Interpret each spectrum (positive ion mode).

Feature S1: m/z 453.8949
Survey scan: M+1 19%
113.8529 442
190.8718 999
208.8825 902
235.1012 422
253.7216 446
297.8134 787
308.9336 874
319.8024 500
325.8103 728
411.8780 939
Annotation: Likely inorganic or metal-containing ion. Confidence 0.80. Eluted at 8.6 min. CE 32.

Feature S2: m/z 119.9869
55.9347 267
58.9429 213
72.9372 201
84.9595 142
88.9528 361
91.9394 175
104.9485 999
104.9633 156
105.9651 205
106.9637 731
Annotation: Likely inorganic or metal-containing ion. Confidence 0.80. The spectrum may be mixed. Eluted at 8.6 min. CE 32.

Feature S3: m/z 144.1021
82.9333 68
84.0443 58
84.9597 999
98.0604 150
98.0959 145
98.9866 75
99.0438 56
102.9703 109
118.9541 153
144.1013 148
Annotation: Ion formula C7H14NO2+; adduct and structure open. Some main peaks are unassigned, so the spectrum may be mixed. The spectrum may be mixed. Eluted at 8.6 min. CE 32.

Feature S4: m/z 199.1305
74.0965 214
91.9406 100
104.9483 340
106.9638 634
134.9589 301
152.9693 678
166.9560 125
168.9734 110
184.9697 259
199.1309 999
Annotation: Likely inorganic or metal-containing ion. Confidence 0.80. The spectrum may be mixed. Eluted at 8.6 min. CE 32.

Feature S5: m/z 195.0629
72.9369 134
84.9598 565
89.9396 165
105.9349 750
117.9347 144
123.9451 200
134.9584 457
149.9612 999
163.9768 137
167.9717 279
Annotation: Likely inorganic or metal-containing ion. Confidence 0.80. The spectrum may be mixed. Eluted at 8.6 min. CE 32.

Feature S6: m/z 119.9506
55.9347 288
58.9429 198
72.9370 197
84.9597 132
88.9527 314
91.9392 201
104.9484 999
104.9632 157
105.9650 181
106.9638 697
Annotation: Likely inorganic or metal-containing ion. Confidence 0.80. The spectrum may be mixed. Eluted at 8.7 min. CE 32.

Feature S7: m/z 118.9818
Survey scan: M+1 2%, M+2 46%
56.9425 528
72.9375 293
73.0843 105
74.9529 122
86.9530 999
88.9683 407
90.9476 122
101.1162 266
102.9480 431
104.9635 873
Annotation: Likely inorganic or metal-containing ion. Confidence 0.80. Eluted at 8.7 min. CE 32.

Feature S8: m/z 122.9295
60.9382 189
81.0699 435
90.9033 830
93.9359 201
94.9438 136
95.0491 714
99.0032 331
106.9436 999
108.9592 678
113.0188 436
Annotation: Precursor loses CH4O to 90.9033. The spectrum may be mixed. Eluted at 8.7 min. CE 32.

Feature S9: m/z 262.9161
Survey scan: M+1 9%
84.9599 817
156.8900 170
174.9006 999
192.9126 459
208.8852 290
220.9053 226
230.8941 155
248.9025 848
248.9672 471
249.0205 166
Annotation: Likely inorganic or metal-containing ion. Confidence 0.80. Eluted at 8.7 min. CE 32.

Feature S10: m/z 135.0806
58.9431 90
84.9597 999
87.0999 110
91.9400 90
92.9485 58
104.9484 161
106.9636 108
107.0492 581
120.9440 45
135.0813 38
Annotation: Best ion formula, uncertain: C9H11O+. This spectrum alone may not be enough to confirm it. Some main peaks are unassigned, so the spectrum may be mixed. The spectrum may be mixed. Eluted at 8.7 min. CE 32.

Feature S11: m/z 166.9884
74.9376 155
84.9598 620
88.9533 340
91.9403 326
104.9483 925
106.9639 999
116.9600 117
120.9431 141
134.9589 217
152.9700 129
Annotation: Likely inorganic or metal-containing ion. Confidence 0.80. The spectrum may be mixed. Eluted at 8.7 min. CE 32.

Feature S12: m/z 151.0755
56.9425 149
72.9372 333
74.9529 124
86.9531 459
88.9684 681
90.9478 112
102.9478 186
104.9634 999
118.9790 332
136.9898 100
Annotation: Ion formula C9H11O2+; adduct and structure open. May be an in-source fragment. Some main peaks are unassigned, so the spectrum may be mixed. The spectrum may be mixed. Eluted at 8.7 min. CE 32.

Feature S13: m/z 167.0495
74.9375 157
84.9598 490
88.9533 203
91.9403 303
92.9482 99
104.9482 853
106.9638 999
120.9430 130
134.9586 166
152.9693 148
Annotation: Likely inorganic or metal-containing ion. Confidence 0.80. The spectrum may be mixed. Eluted at 8.7 min. CE 32.

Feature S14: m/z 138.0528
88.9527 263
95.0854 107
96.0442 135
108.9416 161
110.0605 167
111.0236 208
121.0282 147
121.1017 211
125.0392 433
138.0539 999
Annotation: By mass alone: 96.0442 C5H6NO+. The spectrum may be mixed. Eluted at 8.7 min. CE 32.

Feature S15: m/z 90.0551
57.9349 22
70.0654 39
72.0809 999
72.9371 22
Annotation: Best ion formula, uncertain: C3H8NO2+. Some main peaks are unassigned, so the spectrum may be mixed. The spectrum may be mixed. Eluted at 8.7 min. CE 32.

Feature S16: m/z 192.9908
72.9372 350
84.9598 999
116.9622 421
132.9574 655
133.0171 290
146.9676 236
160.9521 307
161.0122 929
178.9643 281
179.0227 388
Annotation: Likely inorganic or metal-containing ion. Confidence 0.80. The spectrum may be mixed. Eluted at 8.7 min. CE 32.

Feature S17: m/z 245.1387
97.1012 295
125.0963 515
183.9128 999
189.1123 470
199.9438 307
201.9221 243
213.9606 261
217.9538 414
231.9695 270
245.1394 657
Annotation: Ion formula C12H21O5+; adduct and structure open. A better scan would help confirm this. Some main peaks are unassigned, so the spectrum may be mixed. The spectrum may be mixed. Eluted at 8.7 min. CE 32.

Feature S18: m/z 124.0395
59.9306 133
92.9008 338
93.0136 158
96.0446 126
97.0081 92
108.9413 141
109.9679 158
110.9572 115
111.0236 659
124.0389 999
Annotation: Best ion formula, uncertain: C6H6NO2+. This spectrum alone may not be enough to confirm it. Some main peaks are unassigned, so the spectrum may be mixed. The spectrum may be mixed. Eluted at 8.7 min. CE 32.

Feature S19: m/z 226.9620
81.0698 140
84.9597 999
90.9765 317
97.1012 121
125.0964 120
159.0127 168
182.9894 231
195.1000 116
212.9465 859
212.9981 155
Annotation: Likely inorganic or metal-containing ion. Confidence 0.80. The spectrum may be mixed. Eluted at 8.7 min. CE 32.

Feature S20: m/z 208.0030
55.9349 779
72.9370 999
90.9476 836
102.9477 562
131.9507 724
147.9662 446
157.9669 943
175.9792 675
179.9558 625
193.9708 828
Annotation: Likely inorganic or metal-containing ion. Confidence 0.80. The spectrum may be mixed. Eluted at 8.8 min. CE 32.

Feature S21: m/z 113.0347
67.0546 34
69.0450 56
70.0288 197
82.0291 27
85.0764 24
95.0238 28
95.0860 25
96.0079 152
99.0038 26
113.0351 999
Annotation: [M+H]+ of C4H4N2O2; best candidate, uncertain: Uracil, O=c1cc[nH]c(=O)[nH]1. Confidence 0.65. The spectrum may be mixed. Eluted at 8.8 min. CE 32.
Structure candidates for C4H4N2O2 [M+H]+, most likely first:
Uracil, O=c1cc[nH]c(=O)[nH]1 (0.65)
other (0.35)
Fragment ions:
113.0351 precursor
96.0079 C4H2NO2+ loss of NH3
95.0238 C4H3N2O+ loss of H2O
70.0288 C3H4NO+ loss of HNCO
69.0450 C3H5N2+ loss of CO2

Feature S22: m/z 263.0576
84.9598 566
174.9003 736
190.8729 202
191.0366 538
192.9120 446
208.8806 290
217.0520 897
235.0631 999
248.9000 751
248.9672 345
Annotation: Likely inorganic or metal-containing ion. Confidence 0.65. The spectrum may be mixed. Eluted at 8.8 min. CE 32.

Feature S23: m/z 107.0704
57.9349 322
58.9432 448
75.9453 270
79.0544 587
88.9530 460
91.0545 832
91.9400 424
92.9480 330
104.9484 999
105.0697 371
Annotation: Best ion formula, uncertain: C4H11O3+. This spectrum alone may not be enough to confirm it. The spectrum may be mixed. Eluted at 8.8 min. CE 32.

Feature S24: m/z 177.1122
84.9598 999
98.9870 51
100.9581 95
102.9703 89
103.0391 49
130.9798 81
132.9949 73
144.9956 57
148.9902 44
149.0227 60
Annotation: Best ion formula, uncertain: C8H17O4+. Some main peaks are unassigned, so the spectrum may be mixed. The spectrum may be mixed. Eluted at 8.8 min. CE 32.

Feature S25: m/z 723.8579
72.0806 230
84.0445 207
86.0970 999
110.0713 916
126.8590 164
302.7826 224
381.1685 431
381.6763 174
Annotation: By mass alone: 110.0713 C5H8N3+, 86.0970 C5H12N+, 84.0445 C4H6NO+, 72.0806 C4H10N+. The spectrum may be mixed. Eluted at 8.8 min. CE 32.

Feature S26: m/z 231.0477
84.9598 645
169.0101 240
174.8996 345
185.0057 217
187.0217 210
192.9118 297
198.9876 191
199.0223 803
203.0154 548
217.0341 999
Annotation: Precursor loses C2H4 to 203.0154, CH4O to 199.0223. The spectrum may be mixed. Eluted at 8.8 min. CE 32.

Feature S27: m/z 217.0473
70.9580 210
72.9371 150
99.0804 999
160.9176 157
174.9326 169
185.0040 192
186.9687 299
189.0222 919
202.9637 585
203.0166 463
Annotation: Best ion formula, uncertain: C10H10NaO4+. Another ion of the same compound would help confirm this. Some main peaks are unassigned, so the spectrum may be mixed. The spectrum may be mixed. Eluted at 8.8 min. CE 32.

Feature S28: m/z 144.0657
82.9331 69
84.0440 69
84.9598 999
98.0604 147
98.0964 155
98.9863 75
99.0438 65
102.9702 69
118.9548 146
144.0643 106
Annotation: Best ion formula, uncertain: C6H10NO3+. Another ion of the same compound would help confirm this. Some main peaks are unassigned, so the spectrum may be mixed. The spectrum may be mixed. Eluted at 8.8 min. CE 32.

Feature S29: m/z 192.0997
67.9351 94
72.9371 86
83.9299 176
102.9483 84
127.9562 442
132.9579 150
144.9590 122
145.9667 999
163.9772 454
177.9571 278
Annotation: Likely inorganic or metal-containing ion. Confidence 0.80. The spectrum may be mixed. Eluted at 8.8 min. CE 32.

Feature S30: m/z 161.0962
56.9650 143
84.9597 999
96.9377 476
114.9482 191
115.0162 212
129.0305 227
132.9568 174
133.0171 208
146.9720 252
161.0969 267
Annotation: Best ion formula, uncertain: C11H13O+. This spectrum alone may not be enough to confirm it. Some main peaks are unassigned, so the spectrum may be mixed. The spectrum may be mixed. Eluted at 8.8 min. CE 32.

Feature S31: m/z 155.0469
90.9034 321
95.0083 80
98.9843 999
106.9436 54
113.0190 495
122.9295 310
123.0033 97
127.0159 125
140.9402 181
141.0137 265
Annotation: [M+H]+ of C4H11O4P, probably Diethyl hydrogen phosphate, CCOP(=O)(O)OCC. Some main peaks are unassigned, so the spectrum may be mixed. The spectrum may be mixed. Eluted at 8.8 min. CE 32.

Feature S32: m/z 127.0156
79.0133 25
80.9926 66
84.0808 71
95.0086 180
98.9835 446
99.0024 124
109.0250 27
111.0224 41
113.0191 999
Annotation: Best ion formula, uncertain: C2H8O4P+. This spectrum alone may not be enough to confirm it. Some main peaks are unassigned, so the spectrum may be mixed. The spectrum may be mixed. Eluted at 8.9 min. CE 32.

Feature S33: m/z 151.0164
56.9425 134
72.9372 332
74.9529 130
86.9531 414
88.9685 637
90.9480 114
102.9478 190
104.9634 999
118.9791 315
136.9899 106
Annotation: Likely inorganic or metal-containing ion. Confidence 0.80. The spectrum may be mixed. Eluted at 8.9 min. CE 32.

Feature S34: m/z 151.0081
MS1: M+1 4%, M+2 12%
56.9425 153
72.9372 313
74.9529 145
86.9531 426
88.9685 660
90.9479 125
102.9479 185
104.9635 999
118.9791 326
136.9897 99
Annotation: Likely inorganic or metal-containing ion. Confidence 0.80. Eluted at 8.9 min. CE 32.

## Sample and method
Organism or sample type: Homo sapiens
Acquired on: Thermo Q Exactive HF-X Orbitrap
Run type: standard
Material: NIST SRM 1950 blood plasma
This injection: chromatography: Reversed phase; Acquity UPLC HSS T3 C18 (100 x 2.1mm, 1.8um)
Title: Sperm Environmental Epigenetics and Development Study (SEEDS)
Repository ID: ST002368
